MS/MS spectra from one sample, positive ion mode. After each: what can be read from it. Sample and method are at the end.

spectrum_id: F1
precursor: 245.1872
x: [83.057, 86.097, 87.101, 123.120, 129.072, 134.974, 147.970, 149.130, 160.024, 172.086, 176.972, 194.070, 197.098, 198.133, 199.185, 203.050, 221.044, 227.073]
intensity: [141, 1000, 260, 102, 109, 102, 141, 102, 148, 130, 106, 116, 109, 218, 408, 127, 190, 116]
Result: Likely formula C12H24N2O3 ([M+H]+, ion C12H25N2O3+). Retention 96 s.

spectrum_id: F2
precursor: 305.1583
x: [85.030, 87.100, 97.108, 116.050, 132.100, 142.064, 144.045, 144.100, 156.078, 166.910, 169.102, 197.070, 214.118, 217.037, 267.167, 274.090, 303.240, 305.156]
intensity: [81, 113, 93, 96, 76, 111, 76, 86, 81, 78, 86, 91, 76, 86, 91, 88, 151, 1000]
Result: Small ions: 169.102 C13H13+, 85.030 C4H5O2+. No formula scored well. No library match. Retention 96 s.

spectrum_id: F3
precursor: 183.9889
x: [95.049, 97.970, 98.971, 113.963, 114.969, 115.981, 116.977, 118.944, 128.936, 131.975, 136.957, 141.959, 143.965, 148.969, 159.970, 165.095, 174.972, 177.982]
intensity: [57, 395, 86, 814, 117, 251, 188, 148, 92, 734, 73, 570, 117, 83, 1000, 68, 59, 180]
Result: Reads as inorganic or metal-containing ion. Estimated probability 0.80. Retention 97 s.

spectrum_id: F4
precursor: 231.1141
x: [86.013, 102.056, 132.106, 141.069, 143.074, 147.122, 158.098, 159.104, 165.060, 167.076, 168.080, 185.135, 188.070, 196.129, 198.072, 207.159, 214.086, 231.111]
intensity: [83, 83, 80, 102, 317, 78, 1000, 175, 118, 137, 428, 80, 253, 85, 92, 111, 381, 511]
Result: Small ions: 158.098 C11H12N+. No formula scored well. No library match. Retention 98 s.

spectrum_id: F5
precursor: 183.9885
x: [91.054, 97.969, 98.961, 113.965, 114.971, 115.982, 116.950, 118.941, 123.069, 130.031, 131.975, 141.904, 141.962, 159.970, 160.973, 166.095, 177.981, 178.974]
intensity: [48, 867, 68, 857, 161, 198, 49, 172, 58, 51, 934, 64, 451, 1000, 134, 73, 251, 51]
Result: Reads as inorganic or metal-containing ion. Estimated probability 0.80. Retention 98 s.

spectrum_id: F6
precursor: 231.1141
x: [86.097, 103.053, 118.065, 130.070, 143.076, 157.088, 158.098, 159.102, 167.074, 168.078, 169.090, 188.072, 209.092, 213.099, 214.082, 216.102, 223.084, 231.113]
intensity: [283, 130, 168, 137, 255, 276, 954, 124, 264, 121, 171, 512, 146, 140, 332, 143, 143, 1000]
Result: Likely formula C13H14N2O2 ([M+H]+, ion C13H15N2O2+). Retention 98 s.

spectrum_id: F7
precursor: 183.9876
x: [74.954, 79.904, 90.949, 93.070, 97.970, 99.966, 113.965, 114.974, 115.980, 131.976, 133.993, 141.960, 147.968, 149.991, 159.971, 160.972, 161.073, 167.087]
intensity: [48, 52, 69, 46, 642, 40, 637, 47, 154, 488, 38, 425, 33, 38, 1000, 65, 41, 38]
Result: Reads as inorganic or metal-containing ion. Estimated probability 0.80. Retention 99 s.

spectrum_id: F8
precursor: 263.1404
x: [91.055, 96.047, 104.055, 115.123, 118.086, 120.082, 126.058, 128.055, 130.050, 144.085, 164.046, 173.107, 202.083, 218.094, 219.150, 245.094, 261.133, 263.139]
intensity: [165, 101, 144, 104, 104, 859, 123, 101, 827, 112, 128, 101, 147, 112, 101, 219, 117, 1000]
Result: Small ions: 130.050 C5H8NO3+, 120.082 C8H10N+, 118.086 C5H12NO2+, 115.123 C6H15N2+, 91.055 C7H7+. Possible markers: 120.082 (phenylalanine immonium), 91.055 (benzyl or tropylium). Tentative formulas, best first: C14H19N2O3+ (52% of fragment height). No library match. Retention 99 s.

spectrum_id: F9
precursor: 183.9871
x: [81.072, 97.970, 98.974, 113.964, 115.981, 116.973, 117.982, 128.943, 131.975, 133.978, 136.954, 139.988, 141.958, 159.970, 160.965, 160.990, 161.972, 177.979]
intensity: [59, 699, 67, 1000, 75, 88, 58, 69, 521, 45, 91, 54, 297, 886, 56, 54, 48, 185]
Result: Reads as inorganic or metal-containing ion. Estimated probability 0.80. Retention 101 s.

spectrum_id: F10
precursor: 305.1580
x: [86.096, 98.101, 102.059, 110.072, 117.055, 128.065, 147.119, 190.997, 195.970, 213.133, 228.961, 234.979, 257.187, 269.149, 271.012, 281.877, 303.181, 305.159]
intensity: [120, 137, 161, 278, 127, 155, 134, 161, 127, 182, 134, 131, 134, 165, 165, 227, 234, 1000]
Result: Small ions: 110.072 C5H8N3+, 86.096 C5H12N+. Possible markers: 110.072 (histidine immonium), 86.096 (leucine or isoleucine immonium). No formula scored well. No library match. Retention 101 s.

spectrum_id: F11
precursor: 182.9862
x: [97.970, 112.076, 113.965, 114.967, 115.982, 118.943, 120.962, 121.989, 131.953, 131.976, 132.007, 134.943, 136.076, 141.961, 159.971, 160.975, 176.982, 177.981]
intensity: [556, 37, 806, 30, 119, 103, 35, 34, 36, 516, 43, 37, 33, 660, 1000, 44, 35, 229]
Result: Reads as inorganic or metal-containing ion. Estimated probability 0.80. Retention 107 s.

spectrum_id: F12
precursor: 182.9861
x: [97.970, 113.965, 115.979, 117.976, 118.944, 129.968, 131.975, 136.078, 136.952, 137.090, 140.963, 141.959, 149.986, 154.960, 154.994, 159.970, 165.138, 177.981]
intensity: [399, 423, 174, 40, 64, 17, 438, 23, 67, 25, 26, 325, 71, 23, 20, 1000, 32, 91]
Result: Reads as inorganic or metal-containing ion. Estimated probability 0.80. Retention 108 s.

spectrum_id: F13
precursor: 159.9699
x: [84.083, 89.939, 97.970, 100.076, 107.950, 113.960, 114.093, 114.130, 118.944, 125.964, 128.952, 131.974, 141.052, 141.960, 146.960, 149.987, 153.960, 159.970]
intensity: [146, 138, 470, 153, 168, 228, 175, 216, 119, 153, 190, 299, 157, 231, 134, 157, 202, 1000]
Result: Precursor loses H2O to 141.960. Ion formula probably C4H2NO4S+. Retention 108 s.

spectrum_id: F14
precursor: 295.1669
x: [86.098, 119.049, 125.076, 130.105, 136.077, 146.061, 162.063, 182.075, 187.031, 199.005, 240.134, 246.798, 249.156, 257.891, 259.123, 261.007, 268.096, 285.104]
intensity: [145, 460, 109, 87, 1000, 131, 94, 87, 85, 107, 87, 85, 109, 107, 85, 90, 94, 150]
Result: Likely H-Tyr-Ile-OH, CCC(C)C(NC(=O)C(N)Cc1ccc(O)cc1)C(=O)O or a close isomer (C15H22N2O4, [M+H]+). Likely class: Carboxylic acids and derivatives. Estimated probability 0.71. Retention 110 s.

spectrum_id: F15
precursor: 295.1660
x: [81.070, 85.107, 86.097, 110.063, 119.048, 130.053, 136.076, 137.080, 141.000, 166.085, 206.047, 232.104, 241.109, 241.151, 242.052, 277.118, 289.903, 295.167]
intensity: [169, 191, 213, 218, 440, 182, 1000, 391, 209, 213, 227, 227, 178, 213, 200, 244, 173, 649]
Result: Likely formula C15H22N2O4 ([M+H]+, ion C15H23N2O4+). Retention 111 s.

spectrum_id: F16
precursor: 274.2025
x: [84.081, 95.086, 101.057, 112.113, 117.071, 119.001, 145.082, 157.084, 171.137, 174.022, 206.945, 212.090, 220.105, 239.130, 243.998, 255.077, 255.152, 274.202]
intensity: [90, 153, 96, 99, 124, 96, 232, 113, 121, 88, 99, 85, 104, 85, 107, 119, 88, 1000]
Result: Ion formula probably C14H28NO4+. This scan alone may not settle the call. Retention 117 s.

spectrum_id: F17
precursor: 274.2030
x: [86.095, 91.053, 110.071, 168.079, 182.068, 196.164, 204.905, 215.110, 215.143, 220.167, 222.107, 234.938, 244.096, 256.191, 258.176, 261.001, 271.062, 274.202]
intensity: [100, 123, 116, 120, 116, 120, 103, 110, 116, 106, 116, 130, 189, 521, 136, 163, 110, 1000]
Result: Ion formula probably C14H28NO4+. This scan alone may not settle the call. Retention 118 s.

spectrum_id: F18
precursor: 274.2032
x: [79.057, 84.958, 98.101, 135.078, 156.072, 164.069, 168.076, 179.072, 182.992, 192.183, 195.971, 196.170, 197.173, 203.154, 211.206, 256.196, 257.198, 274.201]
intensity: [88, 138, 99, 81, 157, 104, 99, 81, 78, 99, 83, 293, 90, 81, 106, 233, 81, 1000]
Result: Ion formula probably C14H28NO4+. This scan alone may not settle the call. Retention 119 s.

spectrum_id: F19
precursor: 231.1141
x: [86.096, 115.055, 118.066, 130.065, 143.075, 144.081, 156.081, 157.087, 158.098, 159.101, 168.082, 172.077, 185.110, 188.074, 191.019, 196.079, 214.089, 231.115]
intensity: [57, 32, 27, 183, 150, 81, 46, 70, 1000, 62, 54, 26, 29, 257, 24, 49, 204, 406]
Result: Precursor loses NH3 to 214.089. [M+H]+ of C13H14N2O2; best candidate, uncertain: Tetrahydroharman-3-carboxylic acid, CC1NC(C(=O)O)Cc2c1[nH]c1ccccc21. Likely class: Harmala alkaloids. This scan alone may not settle the call. Estimated probability 0.70. Retention 120 s.
Structure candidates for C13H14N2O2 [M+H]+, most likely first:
- Tetrahydroharman-3-carboxylic acid, CC1NC(C(=O)O)Cc2c1[nH]c1ccccc21: 0.70
- something else: 0.30

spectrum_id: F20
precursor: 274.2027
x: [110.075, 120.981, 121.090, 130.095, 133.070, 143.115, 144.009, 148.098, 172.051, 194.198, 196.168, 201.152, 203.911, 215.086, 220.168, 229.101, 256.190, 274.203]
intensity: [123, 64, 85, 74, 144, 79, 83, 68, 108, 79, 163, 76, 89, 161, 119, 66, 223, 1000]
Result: Ion formula probably C14H28NO4+. This scan alone may not settle the call. Retention 120 s.

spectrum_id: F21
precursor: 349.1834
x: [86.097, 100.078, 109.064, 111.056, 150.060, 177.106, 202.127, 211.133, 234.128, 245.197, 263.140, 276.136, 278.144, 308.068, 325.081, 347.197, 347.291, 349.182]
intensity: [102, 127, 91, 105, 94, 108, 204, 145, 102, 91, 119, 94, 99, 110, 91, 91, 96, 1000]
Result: Small ions: 111.056 C5H7N2O+, 86.097 C5H12N+. Possible markers: 86.097 (leucine or isoleucine immonium). No formula scored well. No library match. Retention 120 s.

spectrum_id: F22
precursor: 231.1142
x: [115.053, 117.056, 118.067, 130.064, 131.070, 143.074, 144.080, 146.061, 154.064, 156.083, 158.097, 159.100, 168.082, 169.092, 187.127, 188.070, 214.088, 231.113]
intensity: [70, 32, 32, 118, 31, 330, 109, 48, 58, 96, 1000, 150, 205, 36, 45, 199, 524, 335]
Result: Precursor loses NH3 to 214.088. [M+H]+ of C13H14N2O2; best candidate, uncertain: Tetrahydroharman-3-carboxylic acid, CC1NC(C(=O)O)Cc2c1[nH]c1ccccc21. Likely class: Harmala alkaloids. This scan alone may not settle the call. Estimated probability 0.70. Retention 121 s.
Structure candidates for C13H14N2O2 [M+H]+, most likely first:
- Tetrahydroharman-3-carboxylic acid, CC1NC(C(=O)O)Cc2c1[nH]c1ccccc21: 0.70
- something else: 0.30

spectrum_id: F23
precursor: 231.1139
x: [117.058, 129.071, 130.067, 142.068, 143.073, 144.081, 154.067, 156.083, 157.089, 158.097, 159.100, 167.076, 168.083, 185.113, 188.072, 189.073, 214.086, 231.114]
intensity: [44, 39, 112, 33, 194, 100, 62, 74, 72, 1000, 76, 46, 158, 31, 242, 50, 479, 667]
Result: [M+H]+ of C13H14N2O2; best candidate, uncertain: Tetrahydroharman-3-carboxylic acid, CC1NC(C(=O)O)Cc2c1[nH]c1ccccc21. Likely class: Harmala alkaloids. This scan alone may not settle the call. Estimated probability 0.70. Retention 122 s.
Structure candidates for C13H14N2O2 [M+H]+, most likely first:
- Tetrahydroharman-3-carboxylic acid, CC1NC(C(=O)O)Cc2c1[nH]c1ccccc21: 0.70
- something else: 0.30

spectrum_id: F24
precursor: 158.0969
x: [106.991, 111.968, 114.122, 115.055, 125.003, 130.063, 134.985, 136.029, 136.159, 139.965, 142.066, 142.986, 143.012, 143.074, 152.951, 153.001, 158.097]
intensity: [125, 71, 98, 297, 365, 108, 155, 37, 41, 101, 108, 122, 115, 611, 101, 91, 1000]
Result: Ion formula C11H12N+; adduct and structure open. May be an in-source fragment. Retention 124 s.

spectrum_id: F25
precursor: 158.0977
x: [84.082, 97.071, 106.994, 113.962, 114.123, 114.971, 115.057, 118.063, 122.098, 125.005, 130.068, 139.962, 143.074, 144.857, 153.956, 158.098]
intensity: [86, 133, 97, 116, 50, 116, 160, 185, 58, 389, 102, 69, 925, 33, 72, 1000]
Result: Ion formula C11H12N+; adduct and structure open. This scan alone may not settle the call. Retention 124 s.

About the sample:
Species: Homo sapiens
Mass spectrometer: maXis
Preparation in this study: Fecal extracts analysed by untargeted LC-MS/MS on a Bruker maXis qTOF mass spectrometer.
Method: maXis qTOF LC-MS/MS
Material: feces
Plant types per week: fewer than 5
Dataset: Feature-Based Molecular Networking Workshop - American Gut subset with metadata for plant consumption
